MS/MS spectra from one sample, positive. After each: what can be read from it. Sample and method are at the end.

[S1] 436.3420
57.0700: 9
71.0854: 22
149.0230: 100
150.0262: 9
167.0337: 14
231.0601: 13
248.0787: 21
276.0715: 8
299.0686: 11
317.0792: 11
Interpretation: The ion is C26H46NO4+. This scan alone may not settle the call. Confidence 0.96. Retention time: 2.3 min.
Peak assignments: 57.0700 C4H9+ | 71.0854 C5H11+ | 149.0230 C8H5O3+ | 167.0337 C8H7O4+
Structure candidates for C26H42O4 [M+NH4]+, most likely first: Diisononyl phthalate, CC(C)CCCCCCOC(=O)c1ccccc1C(=O)OCCCCCCC(C)C: 0.23 | Dinonyl phthalate, CCCCCCCCCOC(=O)c1ccccc1C(=O)OCCCCCCCCC: 0.05 | Octyl decyl phthalate, CCCCCCCCCCOC(=O)c1ccccc1C(=O)OCCCCCCCC: 0.03 | other: 0.69

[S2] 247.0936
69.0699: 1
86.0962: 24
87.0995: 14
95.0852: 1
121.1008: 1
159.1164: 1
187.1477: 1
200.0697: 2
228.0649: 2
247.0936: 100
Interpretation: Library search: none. No confident formula. Low-mass fragments fit 86.0962 C5H12N+, 69.0699 C5H9+. Commonly read as 86.0962 (leucine or isoleucine immonium), though other structures fit. Retention time: 2.3 min.

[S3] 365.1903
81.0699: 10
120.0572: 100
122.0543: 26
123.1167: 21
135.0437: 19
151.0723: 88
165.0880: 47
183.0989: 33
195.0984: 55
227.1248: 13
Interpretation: Tentative composition C17H31ClNO5+. The selected precursor is its M+1 isotope peak. Retention time: 2.3 min.

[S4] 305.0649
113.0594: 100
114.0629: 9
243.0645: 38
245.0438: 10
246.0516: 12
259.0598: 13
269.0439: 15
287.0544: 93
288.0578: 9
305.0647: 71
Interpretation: The ion is C15H13O7+. Confidence 1.00. Retention time: 2.3 min.
Peak assignments: 243.0645 C14H11O4+ | 245.0438 C13H9O5+ | 246.0516 C13H10O5+• | 259.0598 C14H11O5+ | 269.0439 C15H9O5+ | 287.0544 C15H11O6+ | 305.0647 C15H13O7+ precursor

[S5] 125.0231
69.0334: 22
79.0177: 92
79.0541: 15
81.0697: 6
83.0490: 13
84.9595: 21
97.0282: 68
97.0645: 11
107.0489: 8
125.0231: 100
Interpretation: C6H5O3+; most likely C6H4O3 as [M+H]+. No structure assigned. Confidence 0.76. Retention time: 2.3 min.
Peak assignments: 69.0334 C4H5O+ | 79.0177 C5H3O+ | 97.0282 C5H5O2+ | 125.0231 C6H5O3+ precursor
Structure candidates for C6H4O3 [M+H]+, most likely first: 2,5-Furandicarboxaldehyde, O=Cc1ccc(C=O)o1: 0.09 | 6-oxopyran-3-carbaldehyde, O=Cc1ccc(=O)oc1: 0.04 | 2-(5-oxofuran-2-ylidene)acetaldehyde, O=CC=C1C=CC(=O)O1: 0.04 | 7,8-dioxabicyclo[4.2.0]octa-1,3,5-trien-2-ol, Oc1cccc2ooc12: 0.03 | other: 0.80

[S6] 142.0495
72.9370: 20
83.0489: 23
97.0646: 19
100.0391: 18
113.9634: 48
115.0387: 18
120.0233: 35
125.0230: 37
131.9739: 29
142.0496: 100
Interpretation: The ion is C6H8NO3+. This scan alone may not settle the call. Retention time: 2.3 min.

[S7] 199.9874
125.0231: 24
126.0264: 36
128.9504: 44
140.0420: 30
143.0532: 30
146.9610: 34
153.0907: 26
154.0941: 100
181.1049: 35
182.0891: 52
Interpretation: Reads as iron adduct ion (FeC5H8N2O3+). This scan alone may not settle the call. Confidence 0.93. Retention time: 2.3 min.

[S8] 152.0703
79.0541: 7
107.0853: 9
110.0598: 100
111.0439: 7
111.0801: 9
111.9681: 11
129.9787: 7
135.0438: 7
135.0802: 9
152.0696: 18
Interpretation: Tentatively Acetaminophen, CC(=O)Nc1ccc(O)cc1 (C8H9NO2, [M+H]+). Confidence 0.50. Retention time: 2.3 min.
Peak assignments: 79.0541 C6H7+ | 110.0598 C6H8NO+ | 111.0439 C6H7O2+ | 135.0438 C8H7O2+ | 152.0696 C8H10NO2+ precursor
Structure candidates for C8H9NO2 [M+H]+, most likely first: Acetaminophen, CC(=O)Nc1ccc(O)cc1: 0.50 | 3-Acetamidophenol, CC(=O)Nc1cccc(O)c1: 0.13 | N-(6-oxocyclohexa-1,4-dien-1-yl)acetamide, CC(=O)NC1=CCC=CC1=O: 0.03 | other: 0.34

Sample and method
Source: Alternaria
Acquired on: Q Exactive
Preparation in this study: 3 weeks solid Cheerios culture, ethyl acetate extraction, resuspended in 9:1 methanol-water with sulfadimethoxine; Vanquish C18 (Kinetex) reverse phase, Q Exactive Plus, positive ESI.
Time: 3 weeks
Method: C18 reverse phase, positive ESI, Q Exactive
Extract: ethyl acetate
Material: fungal culture extract
Title: Chemical and Genetic Fungal Diversity
